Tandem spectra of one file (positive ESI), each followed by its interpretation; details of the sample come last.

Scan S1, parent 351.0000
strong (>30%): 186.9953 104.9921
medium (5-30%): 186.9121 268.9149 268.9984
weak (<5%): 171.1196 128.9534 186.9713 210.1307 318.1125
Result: Likely salt cluster ion: C8H12O8Na5+. (p = 0.88). Retention 2.7 min.

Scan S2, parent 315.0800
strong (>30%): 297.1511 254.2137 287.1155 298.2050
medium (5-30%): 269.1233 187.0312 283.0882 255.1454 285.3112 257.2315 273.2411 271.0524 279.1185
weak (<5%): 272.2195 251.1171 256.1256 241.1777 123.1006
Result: Best ion formula, uncertain: C10H16N2NaO8+. This ion alone may not settle the call. Some main peaks are unassigned, so the spectrum may be mixed. Retention 2.3 min.

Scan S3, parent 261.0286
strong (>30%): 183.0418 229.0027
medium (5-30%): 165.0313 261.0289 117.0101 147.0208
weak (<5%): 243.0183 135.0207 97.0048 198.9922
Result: Reads as metal adduct ion. (p = 0.72). Retention 2.3 min.

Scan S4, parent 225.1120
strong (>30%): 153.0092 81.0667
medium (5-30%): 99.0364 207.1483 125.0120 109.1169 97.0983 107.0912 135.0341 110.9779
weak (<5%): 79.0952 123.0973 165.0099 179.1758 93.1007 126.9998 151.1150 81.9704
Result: Best ion formula, uncertain: C12H17O4+. A better scan would help confirm this. Some main peaks are unassigned, so the spectrum may be mixed. Retention 3.6 min.

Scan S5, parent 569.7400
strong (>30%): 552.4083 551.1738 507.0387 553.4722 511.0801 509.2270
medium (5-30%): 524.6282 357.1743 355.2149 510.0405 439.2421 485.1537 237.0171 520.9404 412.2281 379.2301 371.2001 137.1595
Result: Reads as inorganic or metal-containing ion. A better scan would help confirm this. (p = 0.78). Retention 3.3 min.

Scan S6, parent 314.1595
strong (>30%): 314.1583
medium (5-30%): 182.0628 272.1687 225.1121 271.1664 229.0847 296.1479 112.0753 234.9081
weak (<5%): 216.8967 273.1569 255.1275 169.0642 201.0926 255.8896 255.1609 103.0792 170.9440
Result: Composition C15H24NO6+; not identified further. A better scan would help confirm this. Retention 3.6 min.

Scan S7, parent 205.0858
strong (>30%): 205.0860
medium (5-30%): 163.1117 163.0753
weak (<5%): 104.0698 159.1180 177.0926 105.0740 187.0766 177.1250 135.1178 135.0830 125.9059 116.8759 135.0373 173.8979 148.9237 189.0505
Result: Composition C12H13O3+; not identified further. A better scan would help confirm this. Retention 3.3 min.

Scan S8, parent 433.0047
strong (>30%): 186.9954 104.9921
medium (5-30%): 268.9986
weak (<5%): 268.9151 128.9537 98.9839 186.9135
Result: Likely salt cluster ion: C10H15O10Na6+. (p = 0.87). Retention 2.7 min.

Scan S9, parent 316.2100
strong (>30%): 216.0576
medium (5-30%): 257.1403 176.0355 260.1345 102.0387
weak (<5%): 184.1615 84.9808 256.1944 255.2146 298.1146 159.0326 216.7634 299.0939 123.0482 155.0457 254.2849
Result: Best ion formula, uncertain: C16H30NO5+. A better scan would help confirm this. Some main peaks are unassigned, so the spectrum may be mixed. Retention 3.1 min.

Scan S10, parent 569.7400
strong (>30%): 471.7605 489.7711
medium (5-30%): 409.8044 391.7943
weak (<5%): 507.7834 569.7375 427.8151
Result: Reads as inorganic or metal-containing ion. (p = 0.80). Retention 2.0 min.

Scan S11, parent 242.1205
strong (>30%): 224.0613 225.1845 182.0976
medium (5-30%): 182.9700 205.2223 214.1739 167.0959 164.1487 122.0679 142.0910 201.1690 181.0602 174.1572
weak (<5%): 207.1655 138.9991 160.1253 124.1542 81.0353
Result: Best ion formula, uncertain: C12H20NO2S+. A better scan would help confirm this. Some main peaks are unassigned, so the spectrum may be mixed. Retention 3.2 min.

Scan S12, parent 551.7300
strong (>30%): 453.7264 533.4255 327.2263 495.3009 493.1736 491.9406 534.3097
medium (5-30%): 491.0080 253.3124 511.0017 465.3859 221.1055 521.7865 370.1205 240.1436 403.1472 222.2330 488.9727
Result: Reads as inorganic or metal-containing ion. A better scan would help confirm this. (p = 0.78). Retention 1.9 min.

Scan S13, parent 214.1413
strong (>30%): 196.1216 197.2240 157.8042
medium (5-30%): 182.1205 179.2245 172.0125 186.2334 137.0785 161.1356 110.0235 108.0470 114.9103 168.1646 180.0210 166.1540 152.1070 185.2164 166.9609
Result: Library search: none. No confident formula. Retention 2.9 min.

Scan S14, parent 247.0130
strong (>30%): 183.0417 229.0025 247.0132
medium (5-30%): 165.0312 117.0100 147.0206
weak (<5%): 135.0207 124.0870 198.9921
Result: C5H13O7P2+; most likely C5H12O7P2 as [M+H]+. No structure assigned. Retention 2.2 min.

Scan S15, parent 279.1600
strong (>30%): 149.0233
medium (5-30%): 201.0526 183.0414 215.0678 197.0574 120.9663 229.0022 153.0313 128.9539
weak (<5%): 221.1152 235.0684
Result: Best ion formula, uncertain: C16H23O4+. Likely class: Benzene and substituted derivatives. (p = 0.63). Retention 2.8 min.
Peak formulas, by exact mass: 149.0233: C8H5O3+
Candidates for C16H22O4 [M+H]+, with the chance of each: Dibutyl phthalate, CCCCOC(=O)c1ccccc1C(=O)OCCCC 0.30 | Diisobutyl phthalate, CC(C)COC(=O)c1ccccc1C(=O)OCC(C)C 0.06 | something else 0.64

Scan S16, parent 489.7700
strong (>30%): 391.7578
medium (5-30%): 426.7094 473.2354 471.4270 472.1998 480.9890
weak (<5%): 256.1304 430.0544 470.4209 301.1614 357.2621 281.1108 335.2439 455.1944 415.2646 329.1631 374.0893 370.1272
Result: Reads as inorganic or metal-containing ion. A better scan would help confirm this. (p = 0.78). Retention 1.9 min.

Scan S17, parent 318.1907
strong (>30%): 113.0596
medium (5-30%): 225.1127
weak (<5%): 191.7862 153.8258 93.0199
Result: C15H28NO6+; most likely C15H24O6 as [M+NH4]+. No structure assigned. A better scan would help confirm this. (p = 0.85). Retention 3.7 min.
Peak formulas, by exact mass: 113.0596: C6H9O2+ | 225.1127: C12H17O4+

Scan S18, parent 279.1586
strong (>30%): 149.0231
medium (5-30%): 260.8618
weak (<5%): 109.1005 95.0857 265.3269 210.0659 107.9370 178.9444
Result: Tentatively Dibutyl phthalate, CCCCOC(=O)c1ccccc1C(=O)OCCCC or a related isomer (C16H22O4, [M+H]+). Likely class: Benzene and substituted derivatives. (p = 0.52). Retention 3.4 min.
Peak formulas, by exact mass: 149.0231: C8H5O3+
Candidates for C16H22O4 [M+H]+, with the chance of each: Dibutyl phthalate, CCCCOC(=O)c1ccccc1C(=O)OCCCC 0.52 | Diisobutyl phthalate, CC(C)COC(=O)c1ccccc1C(=O)OCC(C)C 0.07 | MEHP, CCCCC(CC)COC(=O)c1ccccc1C(=O)O 0.05 | something else 0.36

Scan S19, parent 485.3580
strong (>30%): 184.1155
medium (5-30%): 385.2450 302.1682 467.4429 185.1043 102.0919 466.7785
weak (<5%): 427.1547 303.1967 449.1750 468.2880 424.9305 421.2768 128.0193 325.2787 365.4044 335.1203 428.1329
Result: Best ion formula, uncertain: C26H49N2O6+. A better scan would help confirm this. Some main peaks are unassigned, so the spectrum may be mixed. Retention 3.6 min.

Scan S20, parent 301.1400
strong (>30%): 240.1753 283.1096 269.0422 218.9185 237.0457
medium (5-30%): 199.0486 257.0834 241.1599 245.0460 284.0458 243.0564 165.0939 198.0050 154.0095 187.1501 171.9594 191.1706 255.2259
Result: Best ion formula, uncertain: C16H22NaO4+. Retention 2.7 min.

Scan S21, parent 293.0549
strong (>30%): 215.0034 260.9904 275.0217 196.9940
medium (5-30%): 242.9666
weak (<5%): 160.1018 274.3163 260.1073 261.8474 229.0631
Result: Reads as inorganic or metal-containing ion. A better scan would help confirm this. (p = 0.78). Retention 2.3 min.

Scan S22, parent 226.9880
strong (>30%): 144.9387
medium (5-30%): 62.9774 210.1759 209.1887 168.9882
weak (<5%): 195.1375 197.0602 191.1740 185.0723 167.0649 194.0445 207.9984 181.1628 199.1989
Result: Likely salt cluster ion: C4H7O5Na4+. A better scan would help confirm this. (p = 0.95). Retention 2.8 min.

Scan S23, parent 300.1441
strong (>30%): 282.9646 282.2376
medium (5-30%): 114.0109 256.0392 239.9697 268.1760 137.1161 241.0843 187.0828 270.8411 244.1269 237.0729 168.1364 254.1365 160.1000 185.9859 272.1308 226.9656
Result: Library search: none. No confident formula. Retention 3.4 min.

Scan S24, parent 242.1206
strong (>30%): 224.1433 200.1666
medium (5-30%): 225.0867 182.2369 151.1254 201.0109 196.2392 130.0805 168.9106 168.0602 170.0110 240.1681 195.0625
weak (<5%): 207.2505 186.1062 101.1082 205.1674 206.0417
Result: Best ion formula, uncertain: C12H20NO2S+. A better scan would help confirm this. Some main peaks are unassigned, so the spectrum may be mixed. Retention 2.0 min.

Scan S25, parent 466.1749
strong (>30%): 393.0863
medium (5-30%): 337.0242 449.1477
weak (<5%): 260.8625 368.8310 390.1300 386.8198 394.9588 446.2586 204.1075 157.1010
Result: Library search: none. Formula candidates: C28H24N3O4+, score 0.79. If C28H24N3O4+: fragments: 449.1477 C28H21N2O4+, 393.0863 C24H13N2O4+. Retention 3.0 min.

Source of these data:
Source: Homo sapiens
Mass spectrometer: LTQ Velos ETD
Preparation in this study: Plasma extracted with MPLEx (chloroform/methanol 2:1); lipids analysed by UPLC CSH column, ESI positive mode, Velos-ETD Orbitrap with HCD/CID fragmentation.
Sample: material: blood plasma; method: LC-MS/MS lipidomics, positive mode; clinical group: undiagnosed disease network participant (proband or relative)
Dataset: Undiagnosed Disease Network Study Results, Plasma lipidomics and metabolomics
